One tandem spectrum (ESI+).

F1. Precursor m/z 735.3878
>70%: 184.144 [C9H18N3O+]; 735.387 [precursor]
10-30%: 72.080 [C4H10N+]; 89.107 [C4H13N2+]; 131.081; 159.076 [C6H11N2O3+]; 167.118 [C9H15N2O+]
<10%: 86.060 [C4H8NO+]; 185.147; 200.139 [C9H18N3O2+]; 247.175 [C10H23N4O3+]; 263.139 [C14H19N2O3+]; 271.177 [C12H23N4O3+]; 334.209 [C13H28N5O5+]
Annotation: Likely formula C30H54N8O13 ([M+H]+, ion C30H55N8O13+). Confidence 0.76. It comes off at 4.4 min.

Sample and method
Source: Burkholderia cenocepacia
Acquired on: impact II
Preparation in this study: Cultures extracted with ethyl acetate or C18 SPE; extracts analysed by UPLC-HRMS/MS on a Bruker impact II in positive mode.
Medium: M9 minimal medium
Extract: C18 SPE
Strain: K56-2
Genotype: hmgA mutant (pyomelanin-producing)
Method: positive mode, impact II
Study: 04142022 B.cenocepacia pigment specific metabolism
